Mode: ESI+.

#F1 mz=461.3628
ms2 = [(149.023,999,"C8H5O3+")]
ID: Tentative composition C29H49O4+. Likely class: Benzene and substituted derivatives. tR 53.9 min.

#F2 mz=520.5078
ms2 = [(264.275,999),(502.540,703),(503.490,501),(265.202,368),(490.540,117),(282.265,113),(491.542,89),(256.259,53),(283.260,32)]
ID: The ion is C34H66NO2+. A better scan would help confirm this. Some main peaks are unassigned, so the spectrum may be mixed. tR 54.8 min.

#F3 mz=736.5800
ms2 = [(184.028,999,"C8H9O3P+•"),(185.016,321),(186.030,120)]
ID: Tentative composition C40H83NO8P+. Likely class: Glycerophospholipids. A better scan would help confirm this. tR 56.4 min.

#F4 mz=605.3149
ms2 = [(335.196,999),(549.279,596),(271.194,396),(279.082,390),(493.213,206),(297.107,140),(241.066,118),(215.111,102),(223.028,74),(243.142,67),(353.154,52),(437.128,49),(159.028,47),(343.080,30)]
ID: The ion is C33H51O6P2+. A better scan would help confirm this. tR 56.1 min.

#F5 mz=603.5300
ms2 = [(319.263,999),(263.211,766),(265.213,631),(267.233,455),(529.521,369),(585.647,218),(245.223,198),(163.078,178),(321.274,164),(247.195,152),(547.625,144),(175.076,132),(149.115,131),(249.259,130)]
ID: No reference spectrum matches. Formula candidates: C34H71N2O6+, score 0.29. tR 56.6 min.

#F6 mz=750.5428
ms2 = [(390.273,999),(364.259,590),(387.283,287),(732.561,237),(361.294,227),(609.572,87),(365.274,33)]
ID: The ion is C43H77NO7P+. A better scan would help confirm this. tR 55.5 min.

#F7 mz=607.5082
ms2 = [(495.266,999),(279.268,836,"C19H35O+"),(95.086,603,"C7H11+"),(109.101,388,"C8H13+"),(121.101,306,"C9H13+"),(97.101,305,"C7H13+"),(439.203,277),(93.070,265,"C7H9+"),(97.065,263,"C6H9O+"),(107.086,208,"C8H11+"),(551.330,200),(135.117,176,"C10H15+"),(123.117,167,"C9H15+"),(111.117,146,"C8H15+")]
ID: Tentative composition C41H67O3+. tR 53.6 min.

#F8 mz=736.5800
ms2 = [(184.073,999,"C5H15NO4P+"),(185.077,243),(186.078,107),(125.000,31)]
ID: Tentatively the lipid PC O-32:0;O (C40H82NO8P, [M+H]+). tR 54.5 min.

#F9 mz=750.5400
ms2 = [(184.073,999,"C5H15NO4P+"),(387.286,454),(386.278,394),(385.274,180,"C25H37O3+"),(609.525,170,"C41H69O3+"),(364.261,144,"C18H39NO4P+"),(361.274,127,"C23H37O3+"),(266.284,115,"C18H36N+"),(119.086,111,"C9H11+"),(93.070,110,"C7H9+"),(365.265,108),(95.086,103,"C7H11+"),(91.054,97,"C7H7+"),(185.077,88)]
ID: Tentative composition C43H77NO7P+. A better scan would help confirm this. tR 54.5 min.

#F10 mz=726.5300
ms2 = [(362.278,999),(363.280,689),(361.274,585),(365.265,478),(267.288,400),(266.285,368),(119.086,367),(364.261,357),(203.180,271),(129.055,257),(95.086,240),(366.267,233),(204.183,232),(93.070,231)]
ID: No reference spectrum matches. No confident formula. Fragments with one fitting formula: 119.086 C9H11+, 95.086 C7H11+, 93.070 C7H9+. tR 54.3 min.

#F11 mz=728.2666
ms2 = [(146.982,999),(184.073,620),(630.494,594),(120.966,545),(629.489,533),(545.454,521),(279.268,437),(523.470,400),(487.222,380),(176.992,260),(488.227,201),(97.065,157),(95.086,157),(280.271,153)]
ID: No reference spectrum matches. No confident formula. Fragments with one fitting formula: 97.065 C6H9O+, 95.086 C7H11+. tR 53.8 min.

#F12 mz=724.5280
ms2 = [(364.264,999,"C25H34NO+"),(361.298,305,"C23H39NO2+•"),(706.587,168),(364.869,72)]
ID: Tentative composition C41H75NO7P+. tR 54.2 min.

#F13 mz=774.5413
ms2 = [(390.302,999,"C24H40NO3+"),(385.322,332),(756.619,150),(390.982,64),(715.549,54),(184.080,46),(730.585,44),(633.618,38),(731.588,33)]
ID: Tentatively the lipid PE 40:6 (C45H78NO8P, [M+H-H2O]+). tR 55.0 min.

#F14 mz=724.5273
ms2 = [(364.252,999),(361.287,320,"C20H42O3P+"),(706.554,166),(364.857,54)]
ID: Tentative composition C41H75NO7P+. tR 55.2 min.

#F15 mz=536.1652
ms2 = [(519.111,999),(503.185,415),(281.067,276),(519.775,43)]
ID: Likely siloxane background ion. A better scan would help confirm this. tR 54.0 min.

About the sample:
Species: Mus musculus
MS platform: LTQ Orbitrap Velos
Material: lung
Time: 4 days
Method: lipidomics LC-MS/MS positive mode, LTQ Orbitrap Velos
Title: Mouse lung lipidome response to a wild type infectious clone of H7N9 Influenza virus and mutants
Keywords: omics, lipidomics, H7N9
